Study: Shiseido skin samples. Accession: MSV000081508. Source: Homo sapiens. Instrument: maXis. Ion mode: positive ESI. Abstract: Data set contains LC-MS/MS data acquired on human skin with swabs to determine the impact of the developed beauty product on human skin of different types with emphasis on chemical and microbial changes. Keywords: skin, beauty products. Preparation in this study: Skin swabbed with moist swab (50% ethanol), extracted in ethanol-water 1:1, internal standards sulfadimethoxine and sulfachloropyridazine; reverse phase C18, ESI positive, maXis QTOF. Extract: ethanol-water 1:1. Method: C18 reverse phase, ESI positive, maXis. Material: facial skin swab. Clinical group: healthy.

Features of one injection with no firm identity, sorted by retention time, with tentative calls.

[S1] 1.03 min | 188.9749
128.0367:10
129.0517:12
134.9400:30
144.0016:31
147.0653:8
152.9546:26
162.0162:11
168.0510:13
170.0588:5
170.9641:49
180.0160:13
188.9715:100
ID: Likely inorganic or metal-containing ion.

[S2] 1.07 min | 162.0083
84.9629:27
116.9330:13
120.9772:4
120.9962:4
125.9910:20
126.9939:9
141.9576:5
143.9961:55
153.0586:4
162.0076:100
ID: Likely inorganic or metal-containing ion.

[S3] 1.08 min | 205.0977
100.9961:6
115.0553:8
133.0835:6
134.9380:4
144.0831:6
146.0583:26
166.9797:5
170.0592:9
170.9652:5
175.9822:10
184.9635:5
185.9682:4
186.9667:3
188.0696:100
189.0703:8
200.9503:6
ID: Ion C11H13N2O2+, likely [M+H]+ of C11H12N2O2; structure open. A better scan would help confirm this.
Structure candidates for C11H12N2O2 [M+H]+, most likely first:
  Tryptophan, NC(Cc1c[nH]c2ccccc12)C(=O)O, p=0.20
  2-(1H-indol-3-ylmethylamino)acetic acid, O=C(O)CNCc1c[nH]c2ccccc12, p=0.04
  not listed, p=0.76

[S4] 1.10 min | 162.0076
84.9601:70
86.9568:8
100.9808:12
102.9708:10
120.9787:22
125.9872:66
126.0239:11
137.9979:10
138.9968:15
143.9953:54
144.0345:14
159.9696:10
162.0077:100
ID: Likely inorganic or metal-containing ion.

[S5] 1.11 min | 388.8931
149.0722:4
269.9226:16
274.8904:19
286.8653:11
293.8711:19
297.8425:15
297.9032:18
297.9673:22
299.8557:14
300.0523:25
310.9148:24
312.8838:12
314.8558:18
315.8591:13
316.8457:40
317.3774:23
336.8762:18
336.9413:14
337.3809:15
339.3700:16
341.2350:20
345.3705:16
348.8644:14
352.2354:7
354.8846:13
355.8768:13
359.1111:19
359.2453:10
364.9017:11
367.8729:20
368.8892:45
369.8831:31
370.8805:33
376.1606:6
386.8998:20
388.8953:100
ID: Neutral losses: H2O to 370.8805, HF to 368.8892.

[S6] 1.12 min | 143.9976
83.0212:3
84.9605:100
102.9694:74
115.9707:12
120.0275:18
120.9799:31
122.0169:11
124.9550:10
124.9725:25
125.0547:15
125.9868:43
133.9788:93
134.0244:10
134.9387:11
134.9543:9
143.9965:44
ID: Likely inorganic or metal-containing ion.

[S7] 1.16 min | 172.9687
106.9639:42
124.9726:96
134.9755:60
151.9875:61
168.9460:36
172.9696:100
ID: Likely inorganic or metal-containing ion. A better scan would help confirm this.

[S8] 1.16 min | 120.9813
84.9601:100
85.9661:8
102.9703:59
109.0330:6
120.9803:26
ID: Neutral losses: H2O to 102.9703, 2 H2O to 84.9601.

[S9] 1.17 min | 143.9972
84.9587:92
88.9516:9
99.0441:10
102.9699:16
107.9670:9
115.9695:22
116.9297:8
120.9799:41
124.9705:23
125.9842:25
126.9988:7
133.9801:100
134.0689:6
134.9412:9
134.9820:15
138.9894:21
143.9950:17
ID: Likely inorganic or metal-containing ion.

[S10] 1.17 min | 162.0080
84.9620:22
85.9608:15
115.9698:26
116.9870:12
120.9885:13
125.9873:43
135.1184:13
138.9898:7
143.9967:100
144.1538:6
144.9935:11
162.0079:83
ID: Likely inorganic or metal-containing ion. A better scan would help confirm this.

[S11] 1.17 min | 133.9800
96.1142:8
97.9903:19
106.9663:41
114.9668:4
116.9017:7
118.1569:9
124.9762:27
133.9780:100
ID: Likely inorganic or metal-containing ion.

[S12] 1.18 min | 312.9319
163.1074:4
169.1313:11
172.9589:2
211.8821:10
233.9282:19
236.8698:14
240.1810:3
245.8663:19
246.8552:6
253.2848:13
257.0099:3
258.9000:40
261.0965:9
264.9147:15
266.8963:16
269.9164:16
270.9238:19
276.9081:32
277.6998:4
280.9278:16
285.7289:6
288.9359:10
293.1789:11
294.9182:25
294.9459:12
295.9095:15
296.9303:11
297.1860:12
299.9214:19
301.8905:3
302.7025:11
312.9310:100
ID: Likely inorganic or metal-containing ion. A better scan would help confirm this.

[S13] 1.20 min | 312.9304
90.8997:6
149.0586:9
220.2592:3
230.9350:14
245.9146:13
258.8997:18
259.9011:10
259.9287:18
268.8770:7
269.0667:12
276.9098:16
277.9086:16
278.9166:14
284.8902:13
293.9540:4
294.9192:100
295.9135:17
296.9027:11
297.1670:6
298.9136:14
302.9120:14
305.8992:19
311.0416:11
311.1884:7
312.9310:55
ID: Likely inorganic or metal-containing ion. A better scan would help confirm this.

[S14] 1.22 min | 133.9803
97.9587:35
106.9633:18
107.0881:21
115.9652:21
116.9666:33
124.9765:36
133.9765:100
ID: Likely inorganic or metal-containing ion.

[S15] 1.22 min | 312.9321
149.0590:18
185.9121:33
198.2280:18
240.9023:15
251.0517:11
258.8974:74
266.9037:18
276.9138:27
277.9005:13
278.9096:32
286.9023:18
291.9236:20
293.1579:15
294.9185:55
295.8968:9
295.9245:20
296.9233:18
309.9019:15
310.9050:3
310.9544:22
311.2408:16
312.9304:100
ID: Likely inorganic or metal-containing ion. A better scan would help confirm this.

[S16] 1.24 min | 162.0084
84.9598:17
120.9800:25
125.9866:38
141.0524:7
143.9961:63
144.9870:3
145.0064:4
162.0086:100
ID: Likely inorganic or metal-containing ion.
